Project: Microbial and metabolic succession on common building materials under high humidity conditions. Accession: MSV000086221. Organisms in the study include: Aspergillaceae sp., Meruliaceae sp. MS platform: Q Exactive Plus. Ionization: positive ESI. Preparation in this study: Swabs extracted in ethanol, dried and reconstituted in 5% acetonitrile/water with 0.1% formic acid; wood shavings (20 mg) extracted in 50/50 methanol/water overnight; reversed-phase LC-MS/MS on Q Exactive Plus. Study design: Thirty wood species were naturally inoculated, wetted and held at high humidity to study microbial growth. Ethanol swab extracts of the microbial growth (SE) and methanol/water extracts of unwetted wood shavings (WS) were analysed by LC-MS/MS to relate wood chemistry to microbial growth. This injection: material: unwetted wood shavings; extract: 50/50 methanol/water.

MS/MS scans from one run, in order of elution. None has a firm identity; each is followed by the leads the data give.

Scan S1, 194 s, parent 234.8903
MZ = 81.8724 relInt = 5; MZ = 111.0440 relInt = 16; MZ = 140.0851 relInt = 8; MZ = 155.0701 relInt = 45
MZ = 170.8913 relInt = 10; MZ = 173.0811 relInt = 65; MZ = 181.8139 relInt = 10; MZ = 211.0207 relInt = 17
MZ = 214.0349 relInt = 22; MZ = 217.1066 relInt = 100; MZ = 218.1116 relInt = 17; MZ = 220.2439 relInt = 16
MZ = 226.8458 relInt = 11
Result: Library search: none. No confident formula.

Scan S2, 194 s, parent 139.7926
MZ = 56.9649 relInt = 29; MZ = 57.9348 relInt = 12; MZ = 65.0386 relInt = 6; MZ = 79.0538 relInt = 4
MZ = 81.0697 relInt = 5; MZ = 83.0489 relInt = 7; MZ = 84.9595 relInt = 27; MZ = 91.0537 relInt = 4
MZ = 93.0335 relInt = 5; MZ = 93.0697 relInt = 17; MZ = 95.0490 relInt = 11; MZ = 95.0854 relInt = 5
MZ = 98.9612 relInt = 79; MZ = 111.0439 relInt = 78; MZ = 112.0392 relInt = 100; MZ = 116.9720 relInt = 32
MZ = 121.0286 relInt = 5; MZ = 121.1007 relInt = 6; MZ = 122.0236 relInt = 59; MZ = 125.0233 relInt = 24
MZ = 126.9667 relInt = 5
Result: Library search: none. No confident formula.

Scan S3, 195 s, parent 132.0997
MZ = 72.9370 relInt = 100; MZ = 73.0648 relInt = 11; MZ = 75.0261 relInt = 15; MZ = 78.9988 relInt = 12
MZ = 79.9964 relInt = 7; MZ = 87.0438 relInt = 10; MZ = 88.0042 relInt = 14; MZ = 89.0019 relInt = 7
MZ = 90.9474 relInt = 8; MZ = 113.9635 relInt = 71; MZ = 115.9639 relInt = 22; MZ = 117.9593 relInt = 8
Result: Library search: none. No confident formula. Small ions: 87.0438 C4H7O2+.

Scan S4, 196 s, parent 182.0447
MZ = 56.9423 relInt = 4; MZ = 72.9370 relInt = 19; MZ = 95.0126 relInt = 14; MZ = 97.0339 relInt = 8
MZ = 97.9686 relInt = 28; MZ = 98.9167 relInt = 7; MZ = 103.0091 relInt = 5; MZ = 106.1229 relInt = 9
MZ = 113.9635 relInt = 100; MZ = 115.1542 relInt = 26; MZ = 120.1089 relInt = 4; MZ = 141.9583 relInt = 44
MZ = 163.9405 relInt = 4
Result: Ion formula probably C8H8NO4+. May be an in-source fragment. Some main peaks are unassigned, so the spectrum may be mixed.

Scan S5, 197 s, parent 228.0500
MZ = 70.0286 relInt = 12 ann = C3H4NO+; MZ = 89.0169 relInt = 7; MZ = 94.1184 relInt = 46; MZ = 95.0125 relInt = 100 ann = C5H3O2+
MZ = 95.9182 relInt = 46; MZ = 110.8949 relInt = 8; MZ = 112.0390 relInt = 17 ann = C5H6NO2+; MZ = 164.0337 relInt = 8 ann = C8H6NO3+ loss of CH2O2 + H2O
MZ = 172.8734 relInt = 4; MZ = 175.0946 relInt = 5; MZ = 182.0443 relInt = 47 ann = C8H8NO4+ loss of CH2O2; MZ = 186.9097 relInt = 7
MZ = 210.0391 relInt = 9 ann = C9H8NO5+ loss of H2O
Result: Ion C9H10NO6+, likely [M+H]+ of C9H9NO6; structure open. A better scan would help confirm this.
Structure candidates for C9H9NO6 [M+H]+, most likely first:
- 2-(furan-2-carbonylamino)butanedioic acid, O=C(O)CC(NC(=O)c1ccco1)C(=O)O (in silico) (16%)
- none of these (84%)

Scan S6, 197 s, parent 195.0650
MZ = 81.0335 relInt = 6 ann = C5H5O+; MZ = 89.0594 relInt = 6; MZ = 93.0334 relInt = 5 ann = C6H5O+; MZ = 111.0438 relInt = 4 ann = C6H7O2+ loss of C4H4O2
MZ = 125.0596 relInt = 44 ann = C7H9O2+ loss of C3H2O2; MZ = 135.0438 relInt = 4 ann = C8H7O2+ loss of C2H4O2; MZ = 140.9540 relInt = 5; MZ = 145.9500 relInt = 5
MZ = 145.9609 relInt = 10; MZ = 149.0593 relInt = 47 ann = C9H9O2+ loss of CH2O2; MZ = 150.8355 relInt = 6; MZ = 150.8478 relInt = 12
MZ = 153.0543 relInt = 100 ann = C8H9O3+ loss of C2H2O; MZ = 154.9016 relInt = 15; MZ = 154.9155 relInt = 26; MZ = 156.8045 relInt = 11
MZ = 161.0668 relInt = 4; MZ = 163.0750 relInt = 21; MZ = 165.1212 relInt = 6; MZ = 177.0914 relInt = 6
Result: Ion C10H11O4+, likely [M+H]+ of C10H10O4; structure open. A better scan would help confirm this.

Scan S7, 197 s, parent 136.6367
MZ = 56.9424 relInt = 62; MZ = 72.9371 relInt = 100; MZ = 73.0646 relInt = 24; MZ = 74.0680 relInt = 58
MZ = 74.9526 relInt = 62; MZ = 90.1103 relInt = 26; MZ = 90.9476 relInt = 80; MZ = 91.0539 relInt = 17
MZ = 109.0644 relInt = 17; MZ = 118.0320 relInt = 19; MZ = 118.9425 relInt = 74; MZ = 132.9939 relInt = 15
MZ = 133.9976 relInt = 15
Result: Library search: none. No confident formula.

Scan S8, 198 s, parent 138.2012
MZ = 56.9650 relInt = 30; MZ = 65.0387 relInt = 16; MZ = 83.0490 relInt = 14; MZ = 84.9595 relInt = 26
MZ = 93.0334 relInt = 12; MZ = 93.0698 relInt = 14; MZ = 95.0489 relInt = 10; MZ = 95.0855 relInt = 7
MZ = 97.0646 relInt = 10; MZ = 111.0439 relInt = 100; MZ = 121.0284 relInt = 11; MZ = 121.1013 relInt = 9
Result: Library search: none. No confident formula.

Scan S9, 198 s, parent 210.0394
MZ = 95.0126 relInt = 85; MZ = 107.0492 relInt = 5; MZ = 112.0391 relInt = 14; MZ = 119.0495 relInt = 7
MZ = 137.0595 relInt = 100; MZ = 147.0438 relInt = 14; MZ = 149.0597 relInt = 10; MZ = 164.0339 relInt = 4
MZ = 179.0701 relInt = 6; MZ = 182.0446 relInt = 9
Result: Ion C9H8NO5+, likely [M+H]+ of C9H7NO5; structure open.

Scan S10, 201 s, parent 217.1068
MZ = 69.0697 relInt = 6 ann = C5H9+; MZ = 83.0489 relInt = 25 ann = C5H7O+; MZ = 101.0597 relInt = 6 ann = C5H9O2+; MZ = 107.0485 relInt = 5 ann = C7H7O+
MZ = 109.9172 relInt = 4; MZ = 111.0438 relInt = 54 ann = C6H7O2+; MZ = 141.0961 relInt = 4; MZ = 146.1044 relInt = 5
MZ = 147.8366 relInt = 6; MZ = 155.0699 relInt = 100 ann = C8H11O3+ loss of C2H6O2; MZ = 156.9591 relInt = 5; MZ = 158.8895 relInt = 6
MZ = 160.8560 relInt = 4; MZ = 170.8926 relInt = 9; MZ = 173.0806 relInt = 86 ann = C8H13O4+ loss of C2H4O; MZ = 199.0966 relInt = 6 ann = C10H15O4+ loss of H2O
MZ = 205.2012 relInt = 4; MZ = 211.0223 relInt = 5; MZ = 214.0351 relInt = 7; MZ = 217.1064 relInt = 60 ann = precursor
Result: Composition C10H17O5+; not identified further. A better scan would help confirm this.

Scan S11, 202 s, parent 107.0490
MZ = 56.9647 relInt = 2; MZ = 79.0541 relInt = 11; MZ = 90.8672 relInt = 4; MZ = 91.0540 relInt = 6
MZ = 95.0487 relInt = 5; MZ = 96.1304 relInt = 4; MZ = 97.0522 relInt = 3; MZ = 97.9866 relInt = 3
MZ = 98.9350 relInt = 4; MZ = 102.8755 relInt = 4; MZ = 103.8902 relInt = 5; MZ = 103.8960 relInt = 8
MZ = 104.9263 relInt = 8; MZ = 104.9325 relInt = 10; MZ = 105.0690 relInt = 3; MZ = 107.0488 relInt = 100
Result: Composition C7H7O+; not identified further.

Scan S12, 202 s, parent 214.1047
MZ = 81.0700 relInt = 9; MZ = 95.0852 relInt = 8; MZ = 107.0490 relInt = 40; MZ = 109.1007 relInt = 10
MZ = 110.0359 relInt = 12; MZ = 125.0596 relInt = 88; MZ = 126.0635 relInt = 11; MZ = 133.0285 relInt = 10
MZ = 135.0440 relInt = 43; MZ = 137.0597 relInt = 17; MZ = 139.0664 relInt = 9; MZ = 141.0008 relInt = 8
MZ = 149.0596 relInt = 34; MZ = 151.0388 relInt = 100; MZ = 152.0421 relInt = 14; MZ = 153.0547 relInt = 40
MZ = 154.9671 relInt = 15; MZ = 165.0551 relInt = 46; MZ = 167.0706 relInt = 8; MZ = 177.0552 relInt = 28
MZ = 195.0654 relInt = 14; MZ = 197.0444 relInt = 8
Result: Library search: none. No confident formula.

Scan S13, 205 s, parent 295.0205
MZ = 107.0492 relInt = 6 ann = C7H7O+; MZ = 115.0385 relInt = 28 ann = C5H7O3+; MZ = 129.0186 relInt = 15 ann = C5H5O4+; MZ = 157.0493 relInt = 100 ann = C7H9O4+
MZ = 158.0526 relInt = 8; MZ = 194.8670 relInt = 5
Result: Ion formula probably C11H12KO7+. This ion alone may not settle the call.

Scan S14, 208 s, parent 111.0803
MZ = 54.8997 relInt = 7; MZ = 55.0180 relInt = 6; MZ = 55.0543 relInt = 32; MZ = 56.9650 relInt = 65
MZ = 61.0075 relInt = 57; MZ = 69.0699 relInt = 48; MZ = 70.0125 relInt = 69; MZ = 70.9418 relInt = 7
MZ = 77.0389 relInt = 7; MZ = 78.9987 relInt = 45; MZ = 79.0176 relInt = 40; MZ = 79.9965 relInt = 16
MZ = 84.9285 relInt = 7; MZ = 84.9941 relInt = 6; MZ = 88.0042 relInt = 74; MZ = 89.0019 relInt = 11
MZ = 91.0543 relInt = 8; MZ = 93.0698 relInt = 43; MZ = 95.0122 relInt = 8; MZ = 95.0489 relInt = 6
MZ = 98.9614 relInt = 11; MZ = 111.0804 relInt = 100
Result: Ion C7H11O+, likely [M+H]+ of C7H10O; structure open.

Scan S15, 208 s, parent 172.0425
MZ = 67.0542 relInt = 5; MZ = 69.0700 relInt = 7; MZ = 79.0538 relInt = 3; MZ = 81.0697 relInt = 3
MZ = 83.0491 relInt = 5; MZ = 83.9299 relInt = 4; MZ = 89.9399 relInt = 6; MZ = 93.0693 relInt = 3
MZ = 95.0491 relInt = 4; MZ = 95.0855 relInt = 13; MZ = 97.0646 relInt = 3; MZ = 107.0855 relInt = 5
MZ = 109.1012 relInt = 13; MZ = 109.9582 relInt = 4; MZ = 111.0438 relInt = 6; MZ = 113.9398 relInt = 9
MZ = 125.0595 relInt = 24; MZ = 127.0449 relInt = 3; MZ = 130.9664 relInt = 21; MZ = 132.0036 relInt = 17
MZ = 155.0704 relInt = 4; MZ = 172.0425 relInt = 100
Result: Ion formula probably C7H10NO2S+.

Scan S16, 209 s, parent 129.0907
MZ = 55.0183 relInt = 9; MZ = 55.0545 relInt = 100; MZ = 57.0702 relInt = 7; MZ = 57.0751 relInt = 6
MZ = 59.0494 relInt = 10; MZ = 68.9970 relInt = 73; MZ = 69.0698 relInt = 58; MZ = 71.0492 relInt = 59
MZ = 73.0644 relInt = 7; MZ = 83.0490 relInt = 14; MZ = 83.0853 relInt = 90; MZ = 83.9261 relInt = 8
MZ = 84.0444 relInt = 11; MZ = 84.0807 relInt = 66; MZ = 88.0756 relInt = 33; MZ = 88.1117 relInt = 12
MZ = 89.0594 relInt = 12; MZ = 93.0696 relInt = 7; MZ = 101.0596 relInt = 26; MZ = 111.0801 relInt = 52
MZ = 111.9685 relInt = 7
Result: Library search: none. No confident formula. Losses from the precursor: H2O to 111.0801, C2H4 to 101.0596, CH2O2 to 83.0853, C2H4O2 to 69.0698. Small ions: 111.0801 C7H11O+, 101.0596 C5H9O2+, 89.0594 C4H9O2+, 88.0756 C4H10NO+, 84.0807 C5H10N+, 84.0444 C4H6NO+, 83.0853 C6H11+, 83.0490 C5H7O+, 71.0492 C4H7O+, 69.0698 C5H9+, 59.0494 C3H7O+, 57.0702 C4H9+, 55.0545 C4H7+, 55.0183 C3H3O+. Commonly read as 84.0807 (lysine or pipecolate immonium), though other structures fit.

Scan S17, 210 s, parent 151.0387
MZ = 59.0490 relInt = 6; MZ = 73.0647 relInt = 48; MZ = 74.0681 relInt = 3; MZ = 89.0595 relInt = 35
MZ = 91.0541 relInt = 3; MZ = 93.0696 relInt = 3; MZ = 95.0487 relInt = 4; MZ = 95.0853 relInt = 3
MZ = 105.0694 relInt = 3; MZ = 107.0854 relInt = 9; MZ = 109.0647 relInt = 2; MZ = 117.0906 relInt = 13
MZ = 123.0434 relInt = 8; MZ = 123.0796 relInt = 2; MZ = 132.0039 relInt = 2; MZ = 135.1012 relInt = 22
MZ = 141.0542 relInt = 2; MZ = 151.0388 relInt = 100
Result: Ion formula probably C8H7O3+. This ion alone may not settle the call. Some main peaks are unassigned, so the spectrum may be mixed.

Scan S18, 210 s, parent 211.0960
MZ = 91.0540 relInt = 4 ann = C7H7+; MZ = 107.0489 relInt = 5 ann = C7H7O+; MZ = 119.0489 relInt = 54 ann = C8H7O+ loss of C3H8O3; MZ = 131.0339 relInt = 5 ann = C5H7O4+ loss of C6H8
MZ = 133.9925 relInt = 9; MZ = 134.1135 relInt = 6; MZ = 137.0594 relInt = 60 ann = C8H9O2+ loss of C3H6O2; MZ = 141.9765 relInt = 5
MZ = 141.9890 relInt = 9; MZ = 147.0437 relInt = 100 ann = C9H7O2+ loss of C2H8O2; MZ = 148.0469 relInt = 6; MZ = 149.0593 relInt = 5 ann = C9H9O2+ loss of C2H6O2
MZ = 158.0101 relInt = 4; MZ = 175.0387 relInt = 7; MZ = 211.0961 relInt = 8 ann = precursor
Result: Ion C11H15O4+, likely [M+H]+ of C11H14O4; structure open.

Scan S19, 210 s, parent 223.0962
MZ = 127.0622 relInt = 4; MZ = 129.8905 relInt = 4; MZ = 135.8380 relInt = 8; MZ = 138.9659 relInt = 6
MZ = 143.8638 relInt = 14; MZ = 149.0231 relInt = 100 ann = C8H5O3+ loss of C4H10O; MZ = 150.8129 relInt = 7; MZ = 177.0546 relInt = 10 ann = C10H9O3+ loss of C2H6O
Result: [M+H]+ of C12H14O4; probably Diethyl phthalate, CCOC(=O)c1ccccc1C(=O)OCC or a near isomer.
Structure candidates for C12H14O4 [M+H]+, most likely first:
- Diethyl phthalate, CCOC(=O)c1ccccc1C(=O)OCC (36%)
- 3,3-diethoxy-2-benzofuran-1-one, CCOC1(OCC)OC(=O)c2ccccc21 (6%)
- ethyl 2-hydroxy-3-propanoylbenzoate, CCOC(=O)c1cccc(C(=O)CC)c1O (4%)
- none of these (54%)

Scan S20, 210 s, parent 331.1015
MZ = 91.0539 relInt = 5 ann = C7H7+; MZ = 98.9839 relInt = 5; MZ = 136.0338 relInt = 5; MZ = 144.0801 relInt = 8
MZ = 151.0386 relInt = 100 ann = C8H7O3+; MZ = 152.8547 relInt = 19; MZ = 169.0493 relInt = 5 ann = C8H9O4+
Result: Ion formula probably C14H19O9+.

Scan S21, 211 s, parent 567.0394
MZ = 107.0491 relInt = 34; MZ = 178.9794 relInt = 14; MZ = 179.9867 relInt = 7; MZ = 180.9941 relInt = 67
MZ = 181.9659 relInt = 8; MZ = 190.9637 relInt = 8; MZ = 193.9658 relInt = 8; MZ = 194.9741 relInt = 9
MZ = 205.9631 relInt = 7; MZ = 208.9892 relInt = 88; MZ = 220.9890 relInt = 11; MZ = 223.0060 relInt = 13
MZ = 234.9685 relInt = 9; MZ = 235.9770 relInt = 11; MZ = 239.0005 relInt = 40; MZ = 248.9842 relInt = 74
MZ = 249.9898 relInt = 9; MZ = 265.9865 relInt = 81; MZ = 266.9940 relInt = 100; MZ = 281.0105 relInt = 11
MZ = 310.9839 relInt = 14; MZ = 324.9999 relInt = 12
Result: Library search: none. No confident formula. Small ions: 107.0491 C7H7O+.

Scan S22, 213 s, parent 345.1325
MZ = 75.0259 relInt = 73; MZ = 89.0595 relInt = 50 ann = C4H9O2+; MZ = 93.0366 relInt = 4; MZ = 107.0485 relInt = 4 ann = C7H7O+
MZ = 117.0730 relInt = 7; MZ = 133.0857 relInt = 27 ann = C6H13O3+; MZ = 137.0595 relInt = 100 ann = C8H9O2+; MZ = 161.0593 relInt = 4 ann = C10H9O2+
MZ = 286.2195 relInt = 47; MZ = 304.2299 relInt = 18
Result: Ion C19H21O6+, likely [M+H]+ of C19H20O6; structure open.
